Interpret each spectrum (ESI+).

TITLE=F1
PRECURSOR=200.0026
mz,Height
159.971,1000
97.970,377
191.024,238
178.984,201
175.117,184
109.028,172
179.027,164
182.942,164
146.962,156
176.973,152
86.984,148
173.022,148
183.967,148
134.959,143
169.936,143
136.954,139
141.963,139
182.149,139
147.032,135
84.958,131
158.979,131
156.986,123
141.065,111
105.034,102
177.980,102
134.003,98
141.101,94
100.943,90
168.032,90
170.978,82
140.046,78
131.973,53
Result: Reads as inorganic or metal-containing ion. (p = 0.65). Elutes at 0.9 min.

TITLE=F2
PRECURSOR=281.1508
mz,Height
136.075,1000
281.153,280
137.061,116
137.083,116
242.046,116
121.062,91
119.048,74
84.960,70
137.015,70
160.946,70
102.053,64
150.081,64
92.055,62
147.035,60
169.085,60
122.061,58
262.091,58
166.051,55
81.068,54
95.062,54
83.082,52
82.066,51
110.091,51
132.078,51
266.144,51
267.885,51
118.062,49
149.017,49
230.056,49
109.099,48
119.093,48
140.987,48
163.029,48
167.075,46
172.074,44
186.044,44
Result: Ion C14H21N2O4+, likely [M+H]+ of C14H20N2O4; structure open. Class: Carboxylic acids and derivatives. (p = 0.82). Elutes at 2.5 min.
Peak assignments: 281.153 = C14H21N2O4+ precursor | 169.085 = C9H13O3+ | 166.051 = C8H8NO3+ | 137.083 = C8H11NO+• | 136.075 = C8H10NO+ | 122.061 = C7H8NO+ | 119.048 = C8H7O+ | 82.066 = C5H8N+

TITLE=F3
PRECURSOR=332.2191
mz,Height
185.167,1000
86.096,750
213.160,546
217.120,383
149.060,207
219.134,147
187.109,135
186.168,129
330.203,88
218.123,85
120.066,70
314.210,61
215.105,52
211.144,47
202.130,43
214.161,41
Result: Tentative composition C15H30N3O5+. Another ion of the same compound would help confirm this. (p = 0.63). Elutes at 2.6 min.
Peak assignments: 219.134 = C9H19N2O4+ | 213.160 = C11H21N2O2+ | 211.144 = C11H19N2O2+ | 149.060 = C9H9O2+ | 120.066 = C4H10NO3+ | 86.096 = C5H12N+

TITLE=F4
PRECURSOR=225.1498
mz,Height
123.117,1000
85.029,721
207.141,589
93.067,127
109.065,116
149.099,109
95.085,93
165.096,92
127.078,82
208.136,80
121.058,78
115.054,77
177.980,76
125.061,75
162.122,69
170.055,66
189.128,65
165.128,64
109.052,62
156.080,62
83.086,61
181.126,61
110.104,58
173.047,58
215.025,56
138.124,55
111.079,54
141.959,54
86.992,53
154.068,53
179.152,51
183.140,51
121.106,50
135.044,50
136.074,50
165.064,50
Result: Tentative composition C13H21O3+. (p = 0.82). Elutes at 2.8 min.
Peak assignments: 189.128 = C13H17O+ loss of 2 H2O | 165.128 = C11H17O+ loss of C2H4O2 | 125.061 = C7H9O2+ | 123.117 = C9H15+ | 115.054 = C9H7+ | 109.065 = C7H9O+ | 95.085 = C7H11+ | 85.029 = C4H5O2+ | 83.086 = C6H11+

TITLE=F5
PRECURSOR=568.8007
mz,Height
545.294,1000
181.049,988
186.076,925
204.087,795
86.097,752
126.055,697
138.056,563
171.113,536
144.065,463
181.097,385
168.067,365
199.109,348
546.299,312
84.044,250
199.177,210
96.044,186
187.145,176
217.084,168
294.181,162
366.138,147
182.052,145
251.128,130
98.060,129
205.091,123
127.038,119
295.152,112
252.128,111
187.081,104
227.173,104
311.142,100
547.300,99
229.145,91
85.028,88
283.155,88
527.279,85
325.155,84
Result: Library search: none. Formula: undetermined. Low-mass fragments fit 171.113 C8H15N2O2+, 144.065 C6H10NO3+, 138.056 C7H8NO2+, 126.055 C6H8NO2+, 86.097 C5H12N+, 85.028 C4H5O2+. Elutes at 2.8 min.

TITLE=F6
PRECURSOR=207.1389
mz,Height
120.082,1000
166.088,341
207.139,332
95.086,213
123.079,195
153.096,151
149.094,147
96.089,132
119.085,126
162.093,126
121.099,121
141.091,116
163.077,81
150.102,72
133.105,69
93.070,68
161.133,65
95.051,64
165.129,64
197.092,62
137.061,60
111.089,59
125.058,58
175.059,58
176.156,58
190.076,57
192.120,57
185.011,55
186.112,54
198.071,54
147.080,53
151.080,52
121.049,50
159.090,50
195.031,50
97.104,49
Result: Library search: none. Formula: undetermined. Low-mass fragments fit 161.133 C12H17+, 95.086 C7H11+, 93.070 C7H9+. Elutes at 2.9 min.

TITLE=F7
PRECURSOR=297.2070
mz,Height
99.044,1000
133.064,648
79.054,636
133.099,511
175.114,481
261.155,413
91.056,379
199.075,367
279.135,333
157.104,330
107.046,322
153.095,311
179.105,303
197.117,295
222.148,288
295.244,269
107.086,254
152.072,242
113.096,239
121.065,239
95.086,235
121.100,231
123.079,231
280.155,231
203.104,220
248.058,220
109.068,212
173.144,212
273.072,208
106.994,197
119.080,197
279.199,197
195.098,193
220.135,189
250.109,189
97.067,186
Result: Composition C17H29O4+; not identified further. Some main peaks are unassigned, so the spectrum may be mixed. Elutes at 3.1 min.

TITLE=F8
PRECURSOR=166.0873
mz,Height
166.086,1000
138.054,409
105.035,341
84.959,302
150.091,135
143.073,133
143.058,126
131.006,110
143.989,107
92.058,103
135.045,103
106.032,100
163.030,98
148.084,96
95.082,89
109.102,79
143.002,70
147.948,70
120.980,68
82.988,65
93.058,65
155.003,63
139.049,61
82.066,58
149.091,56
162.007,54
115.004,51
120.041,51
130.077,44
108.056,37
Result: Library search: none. Formula: undetermined. Mass differences fit CH5N to 135.045. Low-mass fragments fit 82.066 C5H8N+. Elutes at 3.3 min.

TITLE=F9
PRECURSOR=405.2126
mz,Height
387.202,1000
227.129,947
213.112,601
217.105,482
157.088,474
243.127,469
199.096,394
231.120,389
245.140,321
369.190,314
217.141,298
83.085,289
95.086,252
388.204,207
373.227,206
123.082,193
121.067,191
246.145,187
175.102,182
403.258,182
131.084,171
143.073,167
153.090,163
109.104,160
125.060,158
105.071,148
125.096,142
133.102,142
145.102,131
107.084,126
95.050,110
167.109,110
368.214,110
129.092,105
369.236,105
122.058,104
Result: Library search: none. Formula: undetermined. Mass differences fit H2O to 387.202, HCl to 369.236, 2 H2O to 369.190. Low-mass fragments fit 125.060 C7H9O2+, 105.071 C8H9+, 95.086 C7H11+, 95.050 C6H7O+, 83.085 C6H11+. Elutes at 3.3 min.

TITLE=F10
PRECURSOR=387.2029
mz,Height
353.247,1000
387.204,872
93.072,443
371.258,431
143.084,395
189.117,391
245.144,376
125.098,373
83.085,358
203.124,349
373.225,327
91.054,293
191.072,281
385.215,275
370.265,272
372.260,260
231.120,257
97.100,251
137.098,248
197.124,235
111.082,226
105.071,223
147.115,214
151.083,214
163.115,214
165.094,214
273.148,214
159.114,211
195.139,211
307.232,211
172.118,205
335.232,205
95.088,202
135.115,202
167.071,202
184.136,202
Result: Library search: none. Formula: undetermined. Low-mass fragments fit 167.071 C9H11O3+, 91.054 C7H7+. Elutes at 3.3 min.

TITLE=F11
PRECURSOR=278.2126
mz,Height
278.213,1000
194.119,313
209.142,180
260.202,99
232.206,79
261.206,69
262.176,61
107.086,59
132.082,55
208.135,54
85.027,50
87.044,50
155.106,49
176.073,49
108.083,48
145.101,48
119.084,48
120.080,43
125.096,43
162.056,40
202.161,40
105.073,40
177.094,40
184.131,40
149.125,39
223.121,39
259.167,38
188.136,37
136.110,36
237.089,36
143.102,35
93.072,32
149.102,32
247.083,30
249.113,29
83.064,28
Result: Ion C17H28NO2+, likely [M+H]+ of C17H27NO2; structure open. Elutes at 3.4 min.

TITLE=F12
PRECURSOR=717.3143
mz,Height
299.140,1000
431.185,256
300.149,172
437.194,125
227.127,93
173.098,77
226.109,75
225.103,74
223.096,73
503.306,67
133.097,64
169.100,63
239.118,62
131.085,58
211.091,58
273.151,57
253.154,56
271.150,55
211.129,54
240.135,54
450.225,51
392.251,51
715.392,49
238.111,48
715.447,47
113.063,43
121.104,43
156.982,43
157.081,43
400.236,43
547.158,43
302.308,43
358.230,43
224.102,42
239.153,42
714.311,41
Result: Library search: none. Formula: undetermined. Low-mass fragments fit 133.097 C5H13N2O2+, 131.085 C10H11+. Elutes at 4.5 min.

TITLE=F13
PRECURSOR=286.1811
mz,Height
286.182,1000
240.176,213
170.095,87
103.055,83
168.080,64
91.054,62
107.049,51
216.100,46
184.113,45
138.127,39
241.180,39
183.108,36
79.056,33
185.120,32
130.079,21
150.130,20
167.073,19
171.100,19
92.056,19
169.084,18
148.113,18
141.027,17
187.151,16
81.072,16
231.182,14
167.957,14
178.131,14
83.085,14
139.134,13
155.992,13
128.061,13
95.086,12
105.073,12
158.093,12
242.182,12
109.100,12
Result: Ion C18H24NO2+, likely [M+H]+ of C18H23NO2; structure open. (p = 0.79). Elutes at 5.3 min.
Ranked candidates for C18H23NO2 [M+H]+: 2-(2-pentylpyrrol-1-yl)-3-phenylpropanoic acid, CCCCCc1cccn1C(Cc1ccccc1)C(=O)O, p=20% | something else, p=80%
Peak assignments: 286.182 = C18H24NO2+ precursor | 240.176 = C17H22N+ loss of CH2O2 | 185.120 = C13H15N+• | 184.113 = C13H14N+ | 148.113 = C10H14N+ | 138.127 = C9H16N+ | 107.049 = C7H7O+ | 103.055 = C8H7+ | 95.086 = C7H11+ | 91.054 = C7H7+ | 83.085 = C6H11+

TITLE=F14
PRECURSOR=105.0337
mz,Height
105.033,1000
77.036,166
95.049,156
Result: Composition C7H5O+; not identified further. A better scan would help confirm this. Elutes at 5.3 min.

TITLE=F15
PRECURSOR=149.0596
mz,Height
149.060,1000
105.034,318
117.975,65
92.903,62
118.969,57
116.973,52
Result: Tentative composition C9H9O2+. (p = 0.54). Elutes at 6.8 min.
Ranked candidates for C9H8O2 [M+H]+: Cinnamic acid, O=C(O)C=Cc1ccccc1, p=48% | something else, p=52%
Peak assignments: 149.060 = C9H9O2+ precursor | 105.034 = C7H5O+ loss of C2H4O

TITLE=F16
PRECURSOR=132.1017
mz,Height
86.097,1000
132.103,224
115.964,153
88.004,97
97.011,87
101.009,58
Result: Tentatively Leucine, CC(C)CC(N)C(=O)O or a related isomer (C6H13NO2, [M+H]+). Class: Carboxylic acids and derivatives. (p = 0.52). Elutes at 8.2 min.
Ranked candidates for C6H13NO2 [M+H]+: Leucine, CC(C)CC(N)C(=O)O, p=52% | Isoleucine, CCC(C)C(N)C(=O)O, p=7% | something else, p=41%
Peak assignments: 132.103 = C6H14NO2+ precursor | 86.097 = C5H12N+ loss of CH2O2

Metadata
Sample origin: Homo sapiens
Instrument: maXis
Study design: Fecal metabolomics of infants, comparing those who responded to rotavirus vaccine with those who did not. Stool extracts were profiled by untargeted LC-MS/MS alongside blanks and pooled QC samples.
Run details: material: stool; cesarean delivery: Yes; clinical group: rotavirus vaccine responder; extract: 90% ethanol; treatment: antibiotic use: <1 month
Data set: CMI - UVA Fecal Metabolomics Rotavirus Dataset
